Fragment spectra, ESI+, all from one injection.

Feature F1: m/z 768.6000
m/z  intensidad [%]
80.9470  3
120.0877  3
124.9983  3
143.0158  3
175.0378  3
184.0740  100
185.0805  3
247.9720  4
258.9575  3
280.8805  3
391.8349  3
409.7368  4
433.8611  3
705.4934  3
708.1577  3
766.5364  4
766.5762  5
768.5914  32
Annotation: A weak lead: PC O-36:4, C44H82NO7P, [M+H]+. (p = 0.64). Observed at 6.1 min.

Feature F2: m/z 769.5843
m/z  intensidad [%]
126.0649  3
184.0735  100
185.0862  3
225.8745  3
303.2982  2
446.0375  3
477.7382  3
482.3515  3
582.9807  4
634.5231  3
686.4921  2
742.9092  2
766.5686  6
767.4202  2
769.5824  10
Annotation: A weak lead: SM 38:4;O3, C43H81N2O7P, [M+H]+. (p = 0.67). Observed at 5.6 min.

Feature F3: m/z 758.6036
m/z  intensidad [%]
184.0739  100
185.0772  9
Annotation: Best ion formula, uncertain: C43H85NO7P+. Observed at 5.8 min.

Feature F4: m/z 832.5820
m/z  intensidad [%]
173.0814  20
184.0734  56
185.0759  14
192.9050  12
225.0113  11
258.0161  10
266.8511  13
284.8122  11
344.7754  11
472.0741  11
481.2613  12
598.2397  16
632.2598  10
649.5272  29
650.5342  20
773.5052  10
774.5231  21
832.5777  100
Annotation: The ion is C48H83NO8P+. This scan alone may not settle the call. Observed at 6.4 min.

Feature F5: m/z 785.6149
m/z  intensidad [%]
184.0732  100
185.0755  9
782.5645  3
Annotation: Best ion formula, uncertain: C44H86N2O7P+. (p = 0.81). Observed at 5.6 min.

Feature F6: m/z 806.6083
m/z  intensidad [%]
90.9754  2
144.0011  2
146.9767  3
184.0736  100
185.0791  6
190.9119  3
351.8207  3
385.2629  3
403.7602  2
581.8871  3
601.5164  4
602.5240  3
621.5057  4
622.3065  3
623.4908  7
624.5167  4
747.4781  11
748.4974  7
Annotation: Likely formula C47H84NO7P ([M+H]+, ion C47H85NO7P+). Likely class: Glycerophospholipids. (p = 0.82). Observed at 6.1 min.

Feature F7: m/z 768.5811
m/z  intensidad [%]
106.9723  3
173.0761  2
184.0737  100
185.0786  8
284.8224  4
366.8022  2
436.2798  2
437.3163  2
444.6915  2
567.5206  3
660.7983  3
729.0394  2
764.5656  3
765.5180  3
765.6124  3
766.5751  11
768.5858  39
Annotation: Likely the lipid PC O-36:4 (C44H82NO7P, [M+H]+). This scan alone may not settle the call. (p = 0.79). Observed at 5.9 min.

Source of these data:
Organism or sample type: Homo sapiens
MS platform: maXis
Preparation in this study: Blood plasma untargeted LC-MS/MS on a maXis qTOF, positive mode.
Study design: Human blood plasma was collected over time after a dose of probe drugs (omeprazole, dextromethorphan, caffeine, midazolam) before and after antibiotic treatment to test how the gut microbiome affects drug metabolism. The data also serve to test ion identity networking.
Material: blood plasma
Treatment: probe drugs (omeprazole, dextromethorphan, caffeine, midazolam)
Time: 360 min after dosing
Method: LC-MS/MS positive mode maXis
Clinical group: before antibiotics
Study: INN - Drug Metabolism Blood
MassIVE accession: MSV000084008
